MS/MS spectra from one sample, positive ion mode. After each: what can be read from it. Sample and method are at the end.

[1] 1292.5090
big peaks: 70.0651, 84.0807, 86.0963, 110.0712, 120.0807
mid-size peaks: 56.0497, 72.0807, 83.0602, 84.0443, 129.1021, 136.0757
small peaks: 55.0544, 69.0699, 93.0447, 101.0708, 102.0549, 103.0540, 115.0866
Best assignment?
Fragments with one fitting formula: 136.0757 C8H10NO+, 129.1021 C6H13N2O+, 120.0807 C8H10N+, 115.0866 C5H11N2O+, 110.0712 C5H8N3+, 103.0540 C8H7+, 102.0549 C4H8NO2+, 101.0708 C4H9N2O+, 93.0447 C5H5N2+, 86.0963 C5H12N+, 84.0807 C5H10N+, 84.0443 C4H6NO+, 83.0602 C4H7N2+, 72.0807 C4H10N+, 70.0651 C4H8N+, 56.0497 C3H6N+, 55.0544 C4H7+. RT = 300 s

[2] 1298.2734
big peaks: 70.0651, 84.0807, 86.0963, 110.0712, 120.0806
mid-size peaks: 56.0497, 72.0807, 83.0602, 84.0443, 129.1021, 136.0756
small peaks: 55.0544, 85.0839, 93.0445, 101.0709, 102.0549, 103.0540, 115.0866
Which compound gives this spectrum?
Fragments with one fitting formula: 136.0756 C8H10NO+, 129.1021 C6H13N2O+, 120.0806 C8H10N+, 115.0866 C5H11N2O+, 110.0712 C5H8N3+, 103.0540 C8H7+, 102.0549 C4H8NO2+, 101.0709 C4H9N2O+, 93.0445 C5H5N2+, 86.0963 C5H12N+, 84.0807 C5H10N+, 84.0443 C4H6NO+, 83.0602 C4H7N2+, 72.0807 C4H10N+, 70.0651 C4H8N+, 56.0497 C3H6N+, 55.0544 C4H7+. RT = 297 s

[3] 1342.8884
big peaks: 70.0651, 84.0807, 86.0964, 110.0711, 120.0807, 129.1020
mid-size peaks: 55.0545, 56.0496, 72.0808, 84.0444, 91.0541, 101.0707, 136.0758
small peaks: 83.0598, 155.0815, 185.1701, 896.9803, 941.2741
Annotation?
Fragments with one fitting formula: 155.0815 C7H11N2O2+, 136.0758 C8H10NO+, 129.1020 C6H13N2O+, 120.0807 C8H10N+, 110.0711 C5H8N3+, 101.0707 C4H9N2O+, 91.0541 C7H7+, 86.0964 C5H12N+, 84.0807 C5H10N+, 84.0444 C4H6NO+, 72.0808 C4H10N+, 70.0651 C4H8N+, 56.0496 C3H6N+, 55.0545 C4H7+. RT = 298 s

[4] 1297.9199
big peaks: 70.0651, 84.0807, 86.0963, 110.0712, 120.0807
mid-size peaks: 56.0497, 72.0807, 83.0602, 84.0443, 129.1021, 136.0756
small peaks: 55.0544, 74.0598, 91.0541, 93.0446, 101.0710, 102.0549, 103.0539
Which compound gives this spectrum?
Fragments with one fitting formula: 136.0756 C8H10NO+, 129.1021 C6H13N2O+, 120.0807 C8H10N+, 110.0712 C5H8N3+, 103.0539 C8H7+, 102.0549 C4H8NO2+, 101.0710 C4H9N2O+, 93.0446 C5H5N2+, 91.0541 C7H7+, 86.0963 C5H12N+, 84.0807 C5H10N+, 84.0443 C4H6NO+, 83.0602 C4H7N2+, 74.0598 C3H8NO+, 72.0807 C4H10N+, 70.0651 C4H8N+, 56.0497 C3H6N+, 55.0544 C4H7+. RT = 299 s

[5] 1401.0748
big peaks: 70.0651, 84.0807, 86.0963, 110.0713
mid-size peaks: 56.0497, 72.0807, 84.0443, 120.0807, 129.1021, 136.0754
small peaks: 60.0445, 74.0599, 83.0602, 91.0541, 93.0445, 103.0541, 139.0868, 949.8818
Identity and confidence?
Fragments with one fitting formula: 139.0868 C7H11N2O+, 136.0754 C8H10NO+, 129.1021 C6H13N2O+, 120.0807 C8H10N+, 110.0713 C5H8N3+, 103.0541 C8H7+, 93.0445 C5H5N2+, 91.0541 C7H7+, 86.0963 C5H12N+, 84.0807 C5H10N+, 84.0443 C4H6NO+, 83.0602 C4H7N2+, 74.0599 C3H8NO+, 72.0807 C4H10N+, 70.0651 C4H8N+, 56.0497 C3H6N+. RT = 297 s

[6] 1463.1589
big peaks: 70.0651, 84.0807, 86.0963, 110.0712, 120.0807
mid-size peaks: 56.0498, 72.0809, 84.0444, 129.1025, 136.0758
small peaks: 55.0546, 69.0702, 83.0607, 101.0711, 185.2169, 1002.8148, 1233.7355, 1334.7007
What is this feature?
Fragments with one fitting formula: 136.0758 C8H10NO+, 129.1025 C6H13N2O+, 120.0807 C8H10N+, 110.0712 C5H8N3+, 101.0711 C4H9N2O+, 86.0963 C5H12N+, 84.0807 C5H10N+, 84.0444 C4H6NO+, 83.0607 C4H7N2+, 72.0809 C4H10N+, 70.0651 C4H8N+, 69.0702 C5H9+, 56.0498 C3H6N+, 55.0546 C4H7+. RT = 301 s

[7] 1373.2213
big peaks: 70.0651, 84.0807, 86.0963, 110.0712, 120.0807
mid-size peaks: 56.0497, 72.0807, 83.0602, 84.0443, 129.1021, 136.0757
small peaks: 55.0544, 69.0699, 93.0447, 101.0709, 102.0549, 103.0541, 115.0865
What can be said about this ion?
Fragments with one fitting formula: 136.0757 C8H10NO+, 129.1021 C6H13N2O+, 120.0807 C8H10N+, 115.0865 C5H11N2O+, 110.0712 C5H8N3+, 103.0541 C8H7+, 102.0549 C4H8NO2+, 101.0709 C4H9N2O+, 93.0447 C5H5N2+, 86.0963 C5H12N+, 84.0807 C5H10N+, 84.0443 C4H6NO+, 83.0602 C4H7N2+, 72.0807 C4H10N+, 70.0651 C4H8N+, 69.0699 C5H9+, 56.0497 C3H6N+, 55.0544 C4H7+. RT = 303 s

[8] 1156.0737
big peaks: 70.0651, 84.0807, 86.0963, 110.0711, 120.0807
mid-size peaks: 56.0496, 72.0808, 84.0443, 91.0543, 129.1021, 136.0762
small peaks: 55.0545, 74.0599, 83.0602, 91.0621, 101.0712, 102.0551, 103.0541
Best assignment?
Fragments with one fitting formula: 129.1021 C6H13N2O+, 120.0807 C8H10N+, 110.0711 C5H8N3+, 103.0541 C8H7+, 102.0551 C4H8NO2+, 101.0712 C4H9N2O+, 91.0543 C7H7+, 86.0963 C5H12N+, 84.0807 C5H10N+, 84.0443 C4H6NO+, 83.0602 C4H7N2+, 74.0599 C3H8NO+, 72.0808 C4H10N+, 70.0651 C4H8N+, 56.0496 C3H6N+, 55.0545 C4H7+. RT = 300 s

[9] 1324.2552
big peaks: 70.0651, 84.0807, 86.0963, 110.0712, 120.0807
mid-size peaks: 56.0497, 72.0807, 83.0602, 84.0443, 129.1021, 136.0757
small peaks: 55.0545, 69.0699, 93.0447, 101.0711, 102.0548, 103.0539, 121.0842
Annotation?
Fragments with one fitting formula: 136.0757 C8H10NO+, 129.1021 C6H13N2O+, 120.0807 C8H10N+, 110.0712 C5H8N3+, 103.0539 C8H7+, 102.0548 C4H8NO2+, 101.0711 C4H9N2O+, 93.0447 C5H5N2+, 86.0963 C5H12N+, 84.0807 C5H10N+, 84.0443 C4H6NO+, 83.0602 C4H7N2+, 72.0807 C4H10N+, 70.0651 C4H8N+, 69.0699 C5H9+, 56.0497 C3H6N+, 55.0545 C4H7+. RT = 303 s

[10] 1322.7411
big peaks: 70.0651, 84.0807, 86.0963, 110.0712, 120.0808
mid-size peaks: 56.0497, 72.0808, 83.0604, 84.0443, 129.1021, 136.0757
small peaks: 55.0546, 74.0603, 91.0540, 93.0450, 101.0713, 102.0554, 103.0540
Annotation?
Fragments with one fitting formula: 136.0757 C8H10NO+, 129.1021 C6H13N2O+, 120.0808 C8H10N+, 110.0712 C5H8N3+, 103.0540 C8H7+, 101.0713 C4H9N2O+, 93.0450 C5H5N2+, 91.0540 C7H7+, 86.0963 C5H12N+, 84.0807 C5H10N+, 84.0443 C4H6NO+, 83.0604 C4H7N2+, 74.0603 C3H8NO+, 72.0808 C4H10N+, 70.0651 C4H8N+, 56.0497 C3H6N+, 55.0546 C4H7+. RT = 302 s

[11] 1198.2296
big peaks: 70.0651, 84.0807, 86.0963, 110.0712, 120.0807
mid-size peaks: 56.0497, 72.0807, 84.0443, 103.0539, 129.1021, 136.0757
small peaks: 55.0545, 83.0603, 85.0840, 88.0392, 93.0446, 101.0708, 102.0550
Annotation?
Fragments with one fitting formula: 136.0757 C8H10NO+, 129.1021 C6H13N2O+, 120.0807 C8H10N+, 110.0712 C5H8N3+, 103.0539 C8H7+, 102.0550 C4H8NO2+, 86.0963 C5H12N+, 84.0807 C5H10N+, 84.0443 C4H6NO+, 83.0603 C4H7N2+, 72.0807 C4H10N+, 70.0651 C4H8N+, 56.0497 C3H6N+, 55.0545 C4H7+. RT = 301 s

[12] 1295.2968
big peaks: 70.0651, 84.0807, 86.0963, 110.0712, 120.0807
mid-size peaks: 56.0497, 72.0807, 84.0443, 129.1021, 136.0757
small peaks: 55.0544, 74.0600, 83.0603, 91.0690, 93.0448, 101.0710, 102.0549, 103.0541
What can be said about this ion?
Fragments with one fitting formula: 136.0757 C8H10NO+, 129.1021 C6H13N2O+, 120.0807 C8H10N+, 110.0712 C5H8N3+, 103.0541 C8H7+, 102.0549 C4H8NO2+, 101.0710 C4H9N2O+, 93.0448 C5H5N2+, 86.0963 C5H12N+, 84.0807 C5H10N+, 84.0443 C4H6NO+, 83.0603 C4H7N2+, 74.0600 C3H8NO+, 72.0807 C4H10N+, 70.0651 C4H8N+, 56.0497 C3H6N+, 55.0544 C4H7+. RT = 303 s

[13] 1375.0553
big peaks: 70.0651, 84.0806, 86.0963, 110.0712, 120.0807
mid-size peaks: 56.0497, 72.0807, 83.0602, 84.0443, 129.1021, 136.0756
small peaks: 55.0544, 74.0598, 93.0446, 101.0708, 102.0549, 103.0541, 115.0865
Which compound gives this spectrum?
Fragments with one fitting formula: 136.0756 C8H10NO+, 129.1021 C6H13N2O+, 120.0807 C8H10N+, 110.0712 C5H8N3+, 103.0541 C8H7+, 102.0549 C4H8NO2+, 101.0708 C4H9N2O+, 93.0446 C5H5N2+, 86.0963 C5H12N+, 84.0806 C5H10N+, 84.0443 C4H6NO+, 83.0602 C4H7N2+, 72.0807 C4H10N+, 70.0651 C4H8N+, 56.0497 C3H6N+, 55.0544 C4H7+. RT = 295 s

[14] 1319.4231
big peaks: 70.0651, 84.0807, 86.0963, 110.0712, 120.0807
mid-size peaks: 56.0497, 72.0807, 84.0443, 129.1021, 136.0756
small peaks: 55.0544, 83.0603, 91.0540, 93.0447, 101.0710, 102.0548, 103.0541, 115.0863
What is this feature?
Fragments with one fitting formula: 136.0756 C8H10NO+, 129.1021 C6H13N2O+, 120.0807 C8H10N+, 110.0712 C5H8N3+, 103.0541 C8H7+, 102.0548 C4H8NO2+, 101.0710 C4H9N2O+, 93.0447 C5H5N2+, 91.0540 C7H7+, 86.0963 C5H12N+, 84.0807 C5H10N+, 84.0443 C4H6NO+, 83.0603 C4H7N2+, 72.0807 C4H10N+, 70.0651 C4H8N+, 56.0497 C3H6N+, 55.0544 C4H7+. RT = 300 s

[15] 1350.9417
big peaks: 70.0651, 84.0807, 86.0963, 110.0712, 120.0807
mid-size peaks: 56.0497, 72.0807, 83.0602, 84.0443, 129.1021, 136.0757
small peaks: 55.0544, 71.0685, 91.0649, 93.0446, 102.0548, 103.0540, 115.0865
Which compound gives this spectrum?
Fragments with one fitting formula: 136.0757 C8H10NO+, 129.1021 C6H13N2O+, 120.0807 C8H10N+, 115.0865 C5H11N2O+, 110.0712 C5H8N3+, 103.0540 C8H7+, 102.0548 C4H8NO2+, 93.0446 C5H5N2+, 86.0963 C5H12N+, 84.0807 C5H10N+, 84.0443 C4H6NO+, 83.0602 C4H7N2+, 72.0807 C4H10N+, 70.0651 C4H8N+, 56.0497 C3H6N+, 55.0544 C4H7+. RT = 300 s

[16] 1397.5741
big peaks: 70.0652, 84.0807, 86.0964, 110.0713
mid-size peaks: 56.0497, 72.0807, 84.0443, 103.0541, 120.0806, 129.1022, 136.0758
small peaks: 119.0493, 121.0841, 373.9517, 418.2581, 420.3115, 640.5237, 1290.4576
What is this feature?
Fragments with one fitting formula: 136.0758 C8H10NO+, 129.1022 C6H13N2O+, 120.0806 C8H10N+, 110.0713 C5H8N3+, 103.0541 C8H7+, 86.0964 C5H12N+, 84.0807 C5H10N+, 84.0443 C4H6NO+, 72.0807 C4H10N+, 70.0652 C4H8N+, 56.0497 C3H6N+. RT = 298 s

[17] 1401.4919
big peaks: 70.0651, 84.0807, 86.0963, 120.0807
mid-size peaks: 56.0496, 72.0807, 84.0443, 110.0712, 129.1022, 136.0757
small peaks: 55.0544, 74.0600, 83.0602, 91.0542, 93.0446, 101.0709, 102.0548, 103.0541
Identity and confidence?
Fragments with one fitting formula: 136.0757 C8H10NO+, 129.1022 C6H13N2O+, 120.0807 C8H10N+, 110.0712 C5H8N3+, 103.0541 C8H7+, 101.0709 C4H9N2O+, 93.0446 C5H5N2+, 91.0542 C7H7+, 86.0963 C5H12N+, 84.0807 C5H10N+, 84.0443 C4H6NO+, 83.0602 C4H7N2+, 72.0807 C4H10N+, 70.0651 C4H8N+, 56.0496 C3H6N+, 55.0544 C4H7+. RT = 302 s

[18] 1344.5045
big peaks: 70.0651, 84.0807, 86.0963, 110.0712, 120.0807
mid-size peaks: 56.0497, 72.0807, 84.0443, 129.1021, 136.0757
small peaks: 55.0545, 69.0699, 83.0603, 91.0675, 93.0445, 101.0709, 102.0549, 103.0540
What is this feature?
Fragments with one fitting formula: 136.0757 C8H10NO+, 129.1021 C6H13N2O+, 120.0807 C8H10N+, 110.0712 C5H8N3+, 103.0540 C8H7+, 102.0549 C4H8NO2+, 93.0445 C5H5N2+, 86.0963 C5H12N+, 84.0807 C5H10N+, 84.0443 C4H6NO+, 83.0603 C4H7N2+, 72.0807 C4H10N+, 70.0651 C4H8N+, 69.0699 C5H9+, 56.0497 C3H6N+, 55.0545 C4H7+. RT = 300 s

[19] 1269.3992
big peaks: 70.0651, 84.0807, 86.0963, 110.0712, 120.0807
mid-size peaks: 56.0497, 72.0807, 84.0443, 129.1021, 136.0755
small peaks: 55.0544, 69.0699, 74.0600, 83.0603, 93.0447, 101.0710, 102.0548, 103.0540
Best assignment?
Fragments with one fitting formula: 136.0755 C8H10NO+, 129.1021 C6H13N2O+, 120.0807 C8H10N+, 110.0712 C5H8N3+, 103.0540 C8H7+, 102.0548 C4H8NO2+, 101.0710 C4H9N2O+, 93.0447 C5H5N2+, 86.0963 C5H12N+, 84.0807 C5H10N+, 84.0443 C4H6NO+, 83.0603 C4H7N2+, 72.0807 C4H10N+, 70.0651 C4H8N+, 69.0699 C5H9+, 56.0497 C3H6N+, 55.0544 C4H7+. RT = 300 s

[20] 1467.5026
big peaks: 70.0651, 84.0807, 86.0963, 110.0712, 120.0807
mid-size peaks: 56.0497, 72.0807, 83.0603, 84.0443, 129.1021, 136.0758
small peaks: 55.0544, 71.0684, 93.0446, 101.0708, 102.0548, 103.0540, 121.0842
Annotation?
Fragments with one fitting formula: 136.0758 C8H10NO+, 129.1021 C6H13N2O+, 120.0807 C8H10N+, 110.0712 C5H8N3+, 103.0540 C8H7+, 102.0548 C4H8NO2+, 101.0708 C4H9N2O+, 93.0446 C5H5N2+, 86.0963 C5H12N+, 84.0807 C5H10N+, 84.0443 C4H6NO+, 83.0603 C4H7N2+, 72.0807 C4H10N+, 70.0651 C4H8N+, 56.0497 C3H6N+, 55.0544 C4H7+. RT = 302 s

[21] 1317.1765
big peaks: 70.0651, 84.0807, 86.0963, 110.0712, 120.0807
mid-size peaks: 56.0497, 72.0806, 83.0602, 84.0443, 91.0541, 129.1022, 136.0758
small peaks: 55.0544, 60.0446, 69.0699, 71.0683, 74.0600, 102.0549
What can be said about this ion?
Fragments with one fitting formula: 136.0758 C8H10NO+, 129.1022 C6H13N2O+, 120.0807 C8H10N+, 110.0712 C5H8N3+, 102.0549 C4H8NO2+, 91.0541 C7H7+, 86.0963 C5H12N+, 84.0807 C5H10N+, 84.0443 C4H6NO+, 83.0602 C4H7N2+, 74.0600 C3H8NO+, 72.0806 C4H10N+, 70.0651 C4H8N+, 69.0699 C5H9+, 60.0446 C2H6NO+, 56.0497 C3H6N+, 55.0544 C4H7+. RT = 299 s

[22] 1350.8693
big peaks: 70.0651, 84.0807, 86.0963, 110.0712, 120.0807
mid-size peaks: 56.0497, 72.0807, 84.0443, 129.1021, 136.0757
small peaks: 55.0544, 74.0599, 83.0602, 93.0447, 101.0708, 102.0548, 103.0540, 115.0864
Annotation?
Fragments with one fitting formula: 136.0757 C8H10NO+, 129.1021 C6H13N2O+, 120.0807 C8H10N+, 110.0712 C5H8N3+, 103.0540 C8H7+, 102.0548 C4H8NO2+, 101.0708 C4H9N2O+, 93.0447 C5H5N2+, 86.0963 C5H12N+, 84.0807 C5H10N+, 84.0443 C4H6NO+, 83.0602 C4H7N2+, 74.0599 C3H8NO+, 72.0807 C4H10N+, 70.0651 C4H8N+, 56.0497 C3H6N+, 55.0544 C4H7+. RT = 298 s

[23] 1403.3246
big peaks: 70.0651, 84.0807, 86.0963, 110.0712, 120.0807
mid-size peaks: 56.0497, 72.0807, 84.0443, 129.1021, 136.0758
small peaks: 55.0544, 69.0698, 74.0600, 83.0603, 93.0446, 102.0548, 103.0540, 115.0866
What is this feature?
Fragments with one fitting formula: 136.0758 C8H10NO+, 129.1021 C6H13N2O+, 120.0807 C8H10N+, 115.0866 C5H11N2O+, 110.0712 C5H8N3+, 103.0540 C8H7+, 102.0548 C4H8NO2+, 93.0446 C5H5N2+, 86.0963 C5H12N+, 84.0807 C5H10N+, 84.0443 C4H6NO+, 83.0603 C4H7N2+, 74.0600 C3H8NO+, 72.0807 C4H10N+, 70.0651 C4H8N+, 69.0698 C5H9+, 56.0497 C3H6N+, 55.0544 C4H7+. RT = 301 s

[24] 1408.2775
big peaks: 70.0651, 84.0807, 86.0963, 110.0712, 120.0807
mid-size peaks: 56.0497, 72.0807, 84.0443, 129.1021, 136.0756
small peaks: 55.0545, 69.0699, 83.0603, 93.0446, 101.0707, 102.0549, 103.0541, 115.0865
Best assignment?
Fragments with one fitting formula: 136.0756 C8H10NO+, 129.1021 C6H13N2O+, 120.0807 C8H10N+, 115.0865 C5H11N2O+, 110.0712 C5H8N3+, 102.0549 C4H8NO2+, 101.0707 C4H9N2O+, 93.0446 C5H5N2+, 86.0963 C5H12N+, 84.0807 C5H10N+, 84.0443 C4H6NO+, 83.0603 C4H7N2+, 72.0807 C4H10N+, 70.0651 C4H8N+, 69.0699 C5H9+, 56.0497 C3H6N+, 55.0545 C4H7+. RT = 296 s

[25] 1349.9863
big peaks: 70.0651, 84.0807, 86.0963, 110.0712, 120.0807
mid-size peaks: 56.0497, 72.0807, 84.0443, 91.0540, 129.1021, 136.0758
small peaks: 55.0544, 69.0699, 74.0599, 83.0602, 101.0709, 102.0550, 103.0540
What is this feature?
Fragments with one fitting formula: 136.0758 C8H10NO+, 129.1021 C6H13N2O+, 120.0807 C8H10N+, 110.0712 C5H8N3+, 103.0540 C8H7+, 102.0550 C4H8NO2+, 101.0709 C4H9N2O+, 91.0540 C7H7+, 86.0963 C5H12N+, 84.0807 C5H10N+, 84.0443 C4H6NO+, 83.0602 C4H7N2+, 74.0599 C3H8NO+, 72.0807 C4H10N+, 70.0651 C4H8N+, 69.0699 C5H9+, 56.0497 C3H6N+, 55.0544 C4H7+. RT = 299 s

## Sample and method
Species: Mus musculus
Mass spectrometer: Q Exactive
Sample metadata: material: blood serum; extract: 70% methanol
Title: BAAT knockout mouse metabolome
